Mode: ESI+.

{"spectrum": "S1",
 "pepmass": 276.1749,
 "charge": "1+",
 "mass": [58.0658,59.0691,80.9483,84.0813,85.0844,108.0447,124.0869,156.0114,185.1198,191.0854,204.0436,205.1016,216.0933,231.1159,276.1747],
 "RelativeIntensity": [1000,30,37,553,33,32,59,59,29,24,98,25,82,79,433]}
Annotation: [M+H]+ of C20H21N; best candidate, uncertain: cyclobenzaprine, CN(C)CCC=C1c2ccccc2C=Cc2ccccc21. Likely class: Dibenzocycloheptenes. Confidence 0.53. tR 295 s.
Ranked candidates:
cyclobenzaprine, CN(C)CCC=C1c2ccccc2C=Cc2ccccc21 as [M+H]+ (0.53)
E-10-Hydroxyamitriptyline, CN(C)CCC=C1c2ccccc2CC(O)c2ccccc21 as [M+H-H2O]+ (0.12)
something else (0.35)
Peak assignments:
58.0658 C3H8N+
84.0813 C5H10N+
276.1747 C20H22N+ precursor

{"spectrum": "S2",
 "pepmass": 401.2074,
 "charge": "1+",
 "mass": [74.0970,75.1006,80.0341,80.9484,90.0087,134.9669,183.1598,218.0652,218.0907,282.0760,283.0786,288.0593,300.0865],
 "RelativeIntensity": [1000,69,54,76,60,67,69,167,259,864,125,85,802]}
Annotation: Ion formula probably C22H29N2O5+. Confidence 0.57. tR 300 s.
Peak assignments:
74.0970 C4H12N+
80.0341 CH6NO3+
300.0865 C16H14NO5+

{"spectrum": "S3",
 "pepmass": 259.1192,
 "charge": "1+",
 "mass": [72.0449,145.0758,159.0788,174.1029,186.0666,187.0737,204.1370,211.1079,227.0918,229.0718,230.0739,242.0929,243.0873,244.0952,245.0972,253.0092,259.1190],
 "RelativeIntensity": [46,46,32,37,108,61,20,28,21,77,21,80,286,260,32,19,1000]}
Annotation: Ion C13H15N4O2+, likely [M+H]+ of C13H14N4O2; structure open. Confidence 0.84. tR 297 s.
Peak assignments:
72.0449 C3H6NO+
145.0758 C9H9N2+
159.0788 C9H9N3+•
174.1029 C10H12N3+ (C3H3NO2 lost)
186.0666 C10H8N3O+ (C3H7NO lost)
187.0737 C10H9N3O+•
229.0718 C11H9N4O2+ (C2H6 lost)
242.0929 C13H12N3O2+ (NH3 lost)
243.0873 C12H11N4O2+ (CH4 lost)
244.0952 C12H12N4O2+•
259.1190 C13H15N4O2+ precursor

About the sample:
Instrument: Q Exactive HF
Study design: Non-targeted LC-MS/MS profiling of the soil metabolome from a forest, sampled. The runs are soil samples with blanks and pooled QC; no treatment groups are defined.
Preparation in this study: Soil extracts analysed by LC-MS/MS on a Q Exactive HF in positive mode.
Sample: run type: pooled QC
Dataset: Tuebingen Forest Soil Meta-Metabolome
